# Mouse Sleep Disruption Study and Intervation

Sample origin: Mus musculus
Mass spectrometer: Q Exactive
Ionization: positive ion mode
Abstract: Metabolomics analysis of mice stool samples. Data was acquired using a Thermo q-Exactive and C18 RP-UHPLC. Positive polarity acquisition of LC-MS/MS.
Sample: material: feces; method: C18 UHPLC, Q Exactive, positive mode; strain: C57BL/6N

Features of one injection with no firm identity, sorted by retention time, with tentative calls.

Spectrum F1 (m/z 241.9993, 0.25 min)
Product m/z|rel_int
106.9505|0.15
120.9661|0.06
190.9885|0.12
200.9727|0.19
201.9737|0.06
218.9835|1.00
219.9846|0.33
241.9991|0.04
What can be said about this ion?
Reads as inorganic or metal-containing ion.

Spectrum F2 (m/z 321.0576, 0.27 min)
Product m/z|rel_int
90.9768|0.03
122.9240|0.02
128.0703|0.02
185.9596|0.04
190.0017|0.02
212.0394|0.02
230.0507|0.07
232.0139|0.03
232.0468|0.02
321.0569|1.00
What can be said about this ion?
Not annotated.

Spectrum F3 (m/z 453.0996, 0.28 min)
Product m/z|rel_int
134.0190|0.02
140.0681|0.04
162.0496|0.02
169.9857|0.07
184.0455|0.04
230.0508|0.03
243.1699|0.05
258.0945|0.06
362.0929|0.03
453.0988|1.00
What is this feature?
Unknown.

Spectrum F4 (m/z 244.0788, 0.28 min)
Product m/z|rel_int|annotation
70.0654|0.06|C4H8N+
84.0808|0.04|C5H10N+
100.0756|0.03|C5H10NO+
104.1069|0.05|C5H14NO+
112.0504|0.22|
143.0313|0.02|C4H8NaO4+
203.0531|0.06|C6H12NaO6+
220.9815|0.02|
226.0686|0.17|C8H13NNaO5+
244.0789|1.00|C8H15NNaO6+ (precursor)
Annotation?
Tentatively N-acetylglucosamine, CC(=O)NC1C(O)OC(CO)C(O)C1O or a related isomer (C8H15NO6, [M+Na]+). Class: Organooxygen compounds.
Possible structures for C8H15NO6 [M+Na]+ (probability): 35% N-acetylglucosamine, CC(=O)NC1C(O)OC(CO)C(O)C1O; 12% N-Acetyl-D-Mannosamine, CC(=O)NC(C=O)C(O)C(O)C(O)CO; 53% none of these

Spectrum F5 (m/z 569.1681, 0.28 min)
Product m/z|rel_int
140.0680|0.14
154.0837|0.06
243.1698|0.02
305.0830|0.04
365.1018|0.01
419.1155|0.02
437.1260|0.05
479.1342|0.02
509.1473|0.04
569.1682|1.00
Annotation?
The ion is C20H34NaO17+. A better scan would help confirm this.

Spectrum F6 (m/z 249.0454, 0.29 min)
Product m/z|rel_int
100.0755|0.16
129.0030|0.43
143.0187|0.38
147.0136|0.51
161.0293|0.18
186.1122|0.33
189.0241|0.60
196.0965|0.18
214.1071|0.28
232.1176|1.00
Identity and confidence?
Losses from the precursor: C2H4O2 to 189.0241.

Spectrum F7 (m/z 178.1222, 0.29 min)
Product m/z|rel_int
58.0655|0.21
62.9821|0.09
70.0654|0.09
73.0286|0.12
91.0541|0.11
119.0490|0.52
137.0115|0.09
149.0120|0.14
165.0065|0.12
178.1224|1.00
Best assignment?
C11H16NO+; most likely C11H15NO as [M+H]+. No structure assigned.

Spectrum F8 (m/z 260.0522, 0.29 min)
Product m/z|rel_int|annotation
70.0653|0.13|C4H8N+
84.0808|0.61|C5H10N+
86.0964|0.29|C5H12N+
129.1020|0.18|
130.0862|0.16|C6H12NO2+
130.0973|0.30|
132.1017|1.00|
147.1126|0.33|
219.0350|0.19|
260.0523|0.42|C6H15NO8P+ (precursor)
Best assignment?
Tentative composition C6H15NO8P+. The call may need more than this one scan.
Possible structures for C6H14NO8P [M+H]+ (probability): 33% glycero-3-phosphoserine, NC(COP(=O)(O)OCC(O)CO)C(=O)O; 67% none of these

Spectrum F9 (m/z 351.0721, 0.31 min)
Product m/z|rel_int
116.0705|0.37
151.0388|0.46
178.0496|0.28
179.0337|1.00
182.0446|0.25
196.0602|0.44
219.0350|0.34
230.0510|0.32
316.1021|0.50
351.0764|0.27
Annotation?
Low-mass fragments fit 116.0705 C5H10NO2+.

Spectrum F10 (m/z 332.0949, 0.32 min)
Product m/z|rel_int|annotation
70.0654|0.22|C4H8N+
84.0808|0.18|C5H10N+
143.0308|0.10|C4H8NaO4+
211.0568|0.09|C8H12NaO5+
226.0688|0.12|C8H13NNaO5+
272.0735|0.16|C9H15NNaO7+
296.0730|0.14|
314.0836|1.00|C11H17NNaO8+
315.0869|0.15|
332.0947|0.87|C11H19NNaO9+ (precursor)
What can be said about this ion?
Tentatively CC(=O)NC1CC(O)(C(=O)O)OC(C(O)C(O)CO)C1O or a related isomer (C11H19NO9, [M+Na]+).
Possible structures for C11H19NO9 [M+Na]+ (probability): 28% N-acetylneuraminate, CC(=O)NC1C(O)CC(O)(C(=O)O)OC1C(O)C(O)CO; 8% CC(=O)NC(O)(CC(=O)C(=O)O)CC(O)C(O)C(O)CO; 7% CC(=O)N(O)C1C(O)CC(O)(C(=O)O)OC1CC(O)CO; 7% CC(=O)NC1CC(O)(C(=O)O)OC(C(O)C(O)CO)C1O; 50% none of these

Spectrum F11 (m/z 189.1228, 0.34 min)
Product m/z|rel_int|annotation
72.0810|0.42|C4H10N+
84.0445|0.31|C4H6NO+
84.0808|0.31|C5H10N+
102.0549|0.17|C4H8NO2+
126.0912|0.35|C7H12NO+
128.0704|0.16|C6H10NO2+
130.0498|1.00|C5H8NO3+
130.0861|0.22|C6H12NO2+
144.1015|0.19|C7H14NO2+
144.1128|0.16|
Identity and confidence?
C8H17N2O3+; most likely C8H16N2O3 as [M+H]+. No structure assigned.

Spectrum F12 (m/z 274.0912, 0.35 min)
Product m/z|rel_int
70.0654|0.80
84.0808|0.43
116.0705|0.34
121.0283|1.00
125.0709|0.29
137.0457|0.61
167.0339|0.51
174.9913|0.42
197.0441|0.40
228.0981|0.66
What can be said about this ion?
Ranked ion formulas (unconfirmed): C11H16NO7+, score 0.49. Low-mass fragments fit 116.0705 C5H10NO2+, 84.0808 C5H10N+, 70.0654 C4H8N+. Often a marker: 84.0808 (lysine or pipecolate immonium), 70.0654 (proline immonium); isomers are possible.

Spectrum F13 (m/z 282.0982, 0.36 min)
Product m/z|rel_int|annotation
81.0336|0.26|C5H5O+
104.0527|0.26|C4H10NS+
133.0316|0.50|C5H9O2S+
150.0582|0.17|C5H12NO2S+
182.0632|0.23|C9H12NOS+
190.0708|0.17|C7H12NO5+
200.0737|0.33|C9H14NO2S+
218.0844|0.27|C9H16NO3S+
246.0791|1.00|C10H16NO4S+
264.0895|0.54|C10H18NO5S+
Which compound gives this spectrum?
C10H20NO6S+; most likely C10H19NO6S as [M+H]+. No structure assigned.
Possible structures for C10H19NO6S [M+H]+ (probability): 12% CSCCC(NCC(=O)C(O)C(O)CO)C(=O)O; 88% none of these

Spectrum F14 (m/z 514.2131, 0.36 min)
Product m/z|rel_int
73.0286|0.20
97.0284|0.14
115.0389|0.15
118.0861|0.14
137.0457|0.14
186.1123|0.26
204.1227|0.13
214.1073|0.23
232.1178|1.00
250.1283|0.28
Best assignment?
Ranked ion formulas (unconfirmed): C20H36NO14+, score 0.80. The first would be C20H35NO14 as [M+H]+. Assuming C20H36NO14+: fragments: 250.1283 C10H20NO6+, 232.1178 C10H18NO5+, 214.1073 C10H16NO4+, 204.1227 C9H18NO4+, 186.1123 C9H16NO3+, 118.0861 C5H12NO2+, 115.0389 C5H7O3+, 97.0284 C5H5O2+, 73.0286 C3H5O2+.

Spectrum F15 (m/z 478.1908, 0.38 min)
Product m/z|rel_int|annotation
86.0964|0.17|C5H12N+
136.0755|0.59|C8H10NO+
137.0458|0.13|
138.0549|0.25|C7H8NO2+
165.0545|0.76|C9H9O3+
182.0810|1.00|C9H12NO3+
183.0845|0.11|
204.0864|0.12|C8H14NO5+
209.1280|0.17|
226.1548|0.39|
Which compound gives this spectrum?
Tentative composition C20H32NO12+.
